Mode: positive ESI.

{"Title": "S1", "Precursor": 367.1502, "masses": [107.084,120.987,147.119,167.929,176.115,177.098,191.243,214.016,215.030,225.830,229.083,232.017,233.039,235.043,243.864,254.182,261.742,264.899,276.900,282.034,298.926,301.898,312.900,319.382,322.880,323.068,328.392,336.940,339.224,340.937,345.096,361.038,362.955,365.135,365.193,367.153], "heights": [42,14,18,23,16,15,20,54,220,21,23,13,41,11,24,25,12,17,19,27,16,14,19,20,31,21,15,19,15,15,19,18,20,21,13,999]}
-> Likely formula C20H24O5 ([M+Na]+, ion C20H24NaO5+). This scan alone may not settle the call. RT = 339 s.
Peak formulas, by exact mass: 367.153 C20H24NaO5+ (precursor) | 229.083 C12H14NaO3+ | 215.030 C10H8NaO4+
Structure candidates for C20H24O5 [M+Na]+, most likely first: 0.10 COc1c(OCC=C(C)CCC2OC2(C)C)ccc2ccc(=O)oc12 | 0.04 COc1cc2ccc(=O)oc2cc1OCC=C(C)CC=CC(C)(C)O | 0.86 none of these

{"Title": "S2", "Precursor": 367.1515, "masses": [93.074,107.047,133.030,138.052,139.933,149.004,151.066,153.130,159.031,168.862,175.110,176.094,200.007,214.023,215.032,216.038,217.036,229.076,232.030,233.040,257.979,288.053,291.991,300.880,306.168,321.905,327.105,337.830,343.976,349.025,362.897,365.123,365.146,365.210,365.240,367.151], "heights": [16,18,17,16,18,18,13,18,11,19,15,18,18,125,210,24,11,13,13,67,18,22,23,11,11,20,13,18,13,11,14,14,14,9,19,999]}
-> Likely formula C20H24O5 ([M+Na]+, ion C20H24NaO5+). RT = 341 s.
Peak formulas, by exact mass: 367.151 C20H24NaO5+ (precursor) | 233.040 C10H10NaO5+ | 107.047 C5H8NaO+

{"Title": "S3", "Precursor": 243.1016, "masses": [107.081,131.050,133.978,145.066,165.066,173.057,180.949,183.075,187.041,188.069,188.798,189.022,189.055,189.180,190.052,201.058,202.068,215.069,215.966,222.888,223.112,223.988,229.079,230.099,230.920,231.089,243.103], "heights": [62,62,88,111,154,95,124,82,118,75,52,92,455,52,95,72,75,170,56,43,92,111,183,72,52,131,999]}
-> Best ion formula, uncertain: C15H15O3+. RT = 342 s

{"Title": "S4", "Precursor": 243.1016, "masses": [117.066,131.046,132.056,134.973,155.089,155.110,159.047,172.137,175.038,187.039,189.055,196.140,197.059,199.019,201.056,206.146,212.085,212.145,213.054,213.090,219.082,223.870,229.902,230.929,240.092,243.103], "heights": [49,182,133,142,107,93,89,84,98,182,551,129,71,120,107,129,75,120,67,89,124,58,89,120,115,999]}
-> Ion formula C15H15O3+; adduct and structure open. RT = 343 s

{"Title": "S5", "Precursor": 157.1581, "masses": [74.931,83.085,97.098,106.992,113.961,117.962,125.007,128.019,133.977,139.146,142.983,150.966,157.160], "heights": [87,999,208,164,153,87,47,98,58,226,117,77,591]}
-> Likely formula C10H20O ([M+H]+, ion C10H21O+). This scan alone may not settle the call. RT = 345 s.
Peak formulas, by exact mass: 157.160 C10H21O+ (precursor) | 83.085 C6H11+
Structure candidates for C10H20O [M+H]+, most likely first: 0.36 Menthol(-), CC1CCC(C(C)C)C(O)C1 | 0.07 1-[(2S)-3-methylbutan-2-yl]cyclopentan-1-ol, CC(C)C(C)C1(O)CCCC1 | 0.06 Carvomenthol, CC(C)C1CCC(C)C(O)C1 | 0.51 none of these

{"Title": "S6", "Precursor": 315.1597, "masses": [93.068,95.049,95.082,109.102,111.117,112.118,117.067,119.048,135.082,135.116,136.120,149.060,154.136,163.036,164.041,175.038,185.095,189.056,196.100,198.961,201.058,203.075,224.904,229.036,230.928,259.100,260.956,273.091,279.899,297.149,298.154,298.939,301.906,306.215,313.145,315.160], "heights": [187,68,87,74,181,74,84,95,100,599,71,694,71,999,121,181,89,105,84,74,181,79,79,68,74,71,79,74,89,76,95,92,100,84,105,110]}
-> Likely formula C19H22O4 ([M+H]+, ion C19H23O4+). RT = 345 s.
Peak formulas, by exact mass: 315.160 C19H23O4+ (precursor) | 297.149 C19H21O3+ | 189.056 C11H9O3+ | 185.095 C13H13O+ | 175.038 C10H7O3+ | 149.060 C9H9O2+ | 135.116 C10H15+ | 119.048 C8H7O+ | 111.117 C8H15+ | 109.102 C8H13+ | 95.049 C6H7O+ | 93.068 C7H9+

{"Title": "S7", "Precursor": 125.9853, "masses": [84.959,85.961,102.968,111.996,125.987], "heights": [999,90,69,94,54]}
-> Reads as calcium adduct ion (CaC3H4NO2+). This scan alone may not settle the call. RT = 347 s

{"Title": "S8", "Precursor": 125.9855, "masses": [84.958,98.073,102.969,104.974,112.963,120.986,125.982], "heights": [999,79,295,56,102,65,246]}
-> Reads as calcium adduct ion (CaC3H4NO2+). This scan alone may not settle the call. RT = 350 s

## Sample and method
Species: Citrus sinensis
Mass spectrometer: maXis 4G
Preparation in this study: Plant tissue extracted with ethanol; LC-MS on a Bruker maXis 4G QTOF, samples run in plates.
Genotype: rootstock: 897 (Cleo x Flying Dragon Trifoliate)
Health: Survivor
Hlb disease rating: 2.5
Material: Leaf
Strain: Ruby Red
Study: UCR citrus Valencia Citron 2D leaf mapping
